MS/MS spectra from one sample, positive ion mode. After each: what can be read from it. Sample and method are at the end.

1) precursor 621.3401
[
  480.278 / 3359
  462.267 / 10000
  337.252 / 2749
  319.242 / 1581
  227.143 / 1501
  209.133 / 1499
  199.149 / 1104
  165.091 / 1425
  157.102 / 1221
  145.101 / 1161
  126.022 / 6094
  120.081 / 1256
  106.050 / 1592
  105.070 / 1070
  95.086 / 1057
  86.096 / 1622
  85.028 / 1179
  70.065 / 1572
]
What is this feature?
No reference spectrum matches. Formula: undetermined. Fragments with one fitting formula: 165.091 C10H13O2+, 157.102 C12H13+, 145.101 C11H13+, 120.081 C8H10N+, 106.050 C3H8NO3+, 105.070 C8H9+, 95.086 C7H11+, 86.096 C5H12N+, 85.028 C4H5O2+, 70.065 C4H8N+. Possible markers: 86.096 (leucine or isoleucine immonium), 70.065 (proline immonium). Elutes at 2.6 min.

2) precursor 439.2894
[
  189.112 / 161
  175.133 / 148
  165.091 / 135
  131.070 / 5488 (C6H11O3+)
  117.091 / 342
  113.000 / 1378
  103.075 / 901 (C5H11O2+)
  86.097 / 116
  85.065 / 113
  81.070 / 136
  75.044 / 306
  71.086 / 186
  70.065 / 126
  59.049 / 10000 (C3H7O+)
  57.070 / 195
  57.034 / 255
]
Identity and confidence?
C21H43O9+; most likely C21H42O9 as [M+H]+. No structure assigned. Class: Organooxygen compounds. Elutes at 2.6 min.
Chance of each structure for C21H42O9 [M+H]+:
- CC(O)COC(C)COC(C)COC(C)COC(C)COC(C)COC(C)C(=O)O (in silico), p=18%
- CC(O)COC(C)COC(C)COC(C)COC(C)COC(C)COCCC(=O)O, p=9%
- none of these, p=73%

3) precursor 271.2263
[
  235.206 / 3737 (C16H27O+ (2 H2O lost))
  217.195 / 5248 (C16H25+ (3 H2O lost))
  143.086 / 3530
  135.117 / 3989 (C10H15+)
  121.101 / 4234 (C9H13+)
  119.085 / 3518 (C9H11+)
  109.101 / 4034 (C8H13+)
  107.086 / 3399 (C8H11+)
  105.070 / 3726 (C8H9+)
  97.101 / 5952 (C7H13+)
  95.086 / 9783 (C7H11+)
  93.070 / 4230 (C7H9+)
  83.085 / 6389 (C6H11+)
  81.070 / 9783 (C6H9+)
  79.054 / 3397 (C6H7+)
  69.070 / 10000 (C5H9+)
  67.054 / 6564 (C5H7+)
  55.055 / 6739 (C4H7+)
]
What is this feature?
Composition C16H31O3+; not identified further. Elutes at 2.6 min.

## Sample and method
Source: Mus musculus
Acquired on: Q Exactive
Treatment: Trypanosoma cruzi infection
Time: 12 days post infection
Material: small intestine tissue
Setting: jejunum
Method: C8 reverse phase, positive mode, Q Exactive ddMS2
Health: Chagas disease
Distance from anus: 25 cm
Title: Mice GIMap Small-Intestine Positive
Repository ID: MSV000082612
